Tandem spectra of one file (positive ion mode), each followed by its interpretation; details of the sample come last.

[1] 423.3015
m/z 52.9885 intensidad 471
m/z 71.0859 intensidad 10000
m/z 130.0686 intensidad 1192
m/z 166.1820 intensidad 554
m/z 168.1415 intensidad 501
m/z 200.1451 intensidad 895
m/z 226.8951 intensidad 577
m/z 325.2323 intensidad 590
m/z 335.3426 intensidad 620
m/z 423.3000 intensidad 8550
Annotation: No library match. Formula candidates: C27H39N2O2+ 0.15. Fragments with one fitting formula: 71.0859 C5H11+. Retention time: 8.7 min.

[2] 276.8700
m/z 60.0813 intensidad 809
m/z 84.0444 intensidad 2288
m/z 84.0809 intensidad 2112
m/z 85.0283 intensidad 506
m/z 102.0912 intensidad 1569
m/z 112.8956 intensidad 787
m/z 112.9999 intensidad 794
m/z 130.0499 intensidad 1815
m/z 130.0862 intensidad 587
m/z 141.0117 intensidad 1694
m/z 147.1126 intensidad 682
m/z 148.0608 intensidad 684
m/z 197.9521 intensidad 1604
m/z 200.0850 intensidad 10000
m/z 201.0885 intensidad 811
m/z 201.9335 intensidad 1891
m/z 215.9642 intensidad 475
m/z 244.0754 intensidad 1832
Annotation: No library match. No confident formula. Fragments with one fitting formula: 60.0813 C3H10N+. Retention time: 0.3 min.

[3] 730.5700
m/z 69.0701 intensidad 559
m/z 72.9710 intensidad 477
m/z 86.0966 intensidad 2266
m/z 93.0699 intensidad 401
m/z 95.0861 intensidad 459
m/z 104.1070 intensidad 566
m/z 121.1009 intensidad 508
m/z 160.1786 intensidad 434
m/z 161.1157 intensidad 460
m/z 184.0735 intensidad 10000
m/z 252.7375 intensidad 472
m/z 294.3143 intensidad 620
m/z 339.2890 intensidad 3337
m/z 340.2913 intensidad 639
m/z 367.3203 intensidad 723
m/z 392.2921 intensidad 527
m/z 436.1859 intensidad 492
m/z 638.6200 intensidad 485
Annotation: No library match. No confident formula. Fragments with one fitting formula: 121.1009 C9H13+, 104.1070 C5H14NO+, 86.0966 C5H12N+, 69.0701 C5H9+. Retention time: 6.8 min.

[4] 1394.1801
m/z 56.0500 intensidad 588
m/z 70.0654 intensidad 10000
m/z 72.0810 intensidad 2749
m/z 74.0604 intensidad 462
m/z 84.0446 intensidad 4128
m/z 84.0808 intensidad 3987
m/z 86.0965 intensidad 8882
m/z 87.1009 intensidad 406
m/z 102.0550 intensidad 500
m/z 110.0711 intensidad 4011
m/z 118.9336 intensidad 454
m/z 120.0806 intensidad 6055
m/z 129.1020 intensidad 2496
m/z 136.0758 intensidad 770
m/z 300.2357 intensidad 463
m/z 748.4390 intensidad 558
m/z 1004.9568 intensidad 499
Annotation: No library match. No confident formula. Fragments with one fitting formula: 136.0758 C8H10NO+, 129.1020 C6H13N2O+, 120.0806 C8H10N+, 110.0711 C5H8N3+, 86.0965 C5H12N+, 84.0808 C5H10N+, 84.0446 C4H6NO+, 72.0810 C4H10N+, 70.0654 C4H8N+, 56.0500 C3H6N+. Commonly read as 120.0806 (phenylalanine immonium), 110.0711 (histidine immonium), 86.0965 (leucine or isoleucine immonium), though other structures fit. Retention time: 4.6 min.

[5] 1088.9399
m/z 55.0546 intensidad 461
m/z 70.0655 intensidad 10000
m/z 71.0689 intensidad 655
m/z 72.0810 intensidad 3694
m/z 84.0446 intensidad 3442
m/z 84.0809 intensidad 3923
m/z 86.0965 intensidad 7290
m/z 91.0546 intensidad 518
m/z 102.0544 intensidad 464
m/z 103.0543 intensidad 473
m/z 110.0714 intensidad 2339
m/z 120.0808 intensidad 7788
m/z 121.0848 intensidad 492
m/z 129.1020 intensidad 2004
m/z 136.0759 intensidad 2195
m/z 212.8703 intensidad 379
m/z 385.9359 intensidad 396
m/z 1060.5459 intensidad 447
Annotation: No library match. No confident formula. Fragments with one fitting formula: 136.0759 C8H10NO+, 129.1020 C6H13N2O+, 120.0808 C8H10N+, 110.0714 C5H8N3+, 91.0546 C7H7+, 86.0965 C5H12N+, 84.0809 C5H10N+, 84.0446 C4H6NO+, 72.0810 C4H10N+, 70.0655 C4H8N+. Commonly read as 136.0759 (tyrosine immonium), 120.0808 (phenylalanine immonium), 110.0714 (histidine immonium), though other structures fit. Retention time: 4.6 min.

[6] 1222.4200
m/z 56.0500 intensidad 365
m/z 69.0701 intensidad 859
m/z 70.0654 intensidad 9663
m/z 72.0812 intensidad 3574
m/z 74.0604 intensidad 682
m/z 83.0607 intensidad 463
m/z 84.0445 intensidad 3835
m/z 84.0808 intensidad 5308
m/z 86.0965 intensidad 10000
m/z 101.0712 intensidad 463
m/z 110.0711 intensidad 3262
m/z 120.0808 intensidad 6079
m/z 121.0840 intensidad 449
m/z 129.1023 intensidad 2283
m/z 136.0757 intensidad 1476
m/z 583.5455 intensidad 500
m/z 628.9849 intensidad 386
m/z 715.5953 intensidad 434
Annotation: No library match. No confident formula. Fragments with one fitting formula: 136.0757 C8H10NO+, 129.1023 C6H13N2O+, 120.0808 C8H10N+, 110.0711 C5H8N3+, 86.0965 C5H12N+, 84.0808 C5H10N+, 84.0445 C4H6NO+, 74.0604 C3H8NO+, 72.0812 C4H10N+, 70.0654 C4H8N+, 69.0701 C5H9+. Commonly read as 120.0808 (phenylalanine immonium), 110.0711 (histidine immonium), 86.0965 (leucine or isoleucine immonium), though other structures fit. Retention time: 4.6 min.

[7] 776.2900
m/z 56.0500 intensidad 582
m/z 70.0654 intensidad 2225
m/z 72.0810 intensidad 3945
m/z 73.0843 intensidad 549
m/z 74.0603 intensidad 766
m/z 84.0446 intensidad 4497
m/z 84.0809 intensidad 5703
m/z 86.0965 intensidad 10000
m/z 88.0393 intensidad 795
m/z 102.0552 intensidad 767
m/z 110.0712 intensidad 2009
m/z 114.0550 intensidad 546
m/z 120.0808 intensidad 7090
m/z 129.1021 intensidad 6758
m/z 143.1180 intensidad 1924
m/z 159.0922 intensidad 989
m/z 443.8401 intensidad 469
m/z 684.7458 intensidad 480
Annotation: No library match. No confident formula. Fragments with one fitting formula: 159.0922 C10H11N2+, 143.1180 C7H15N2O+, 129.1021 C6H13N2O+, 120.0808 C8H10N+, 114.0550 C5H8NO2+, 110.0712 C5H8N3+, 102.0552 C4H8NO2+, 88.0393 C3H6NO2+, 86.0965 C5H12N+, 84.0809 C5H10N+, 84.0446 C4H6NO+, 74.0603 C3H8NO+, 72.0810 C4H10N+, 70.0654 C4H8N+, 56.0500 C3H6N+. Commonly read as 120.0808 (phenylalanine immonium), 110.0712 (histidine immonium), 86.0965 (leucine or isoleucine immonium), though other structures fit. Retention time: 4.3 min.

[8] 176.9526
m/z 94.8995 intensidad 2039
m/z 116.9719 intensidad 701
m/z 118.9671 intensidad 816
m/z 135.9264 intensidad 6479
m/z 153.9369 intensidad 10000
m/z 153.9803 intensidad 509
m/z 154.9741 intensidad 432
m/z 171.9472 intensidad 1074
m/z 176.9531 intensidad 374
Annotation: Likely inorganic or metal-containing ion. Retention time: 11.9 min.

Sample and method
Organism or sample type: Mus musculus
MS platform: Q Exactive
Preparation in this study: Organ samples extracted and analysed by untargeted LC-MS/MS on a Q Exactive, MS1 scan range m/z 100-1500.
This injection: sex: female
Title: ABX 3D Mouse Plates 22-28
Tags: 3DMouse
MassIVE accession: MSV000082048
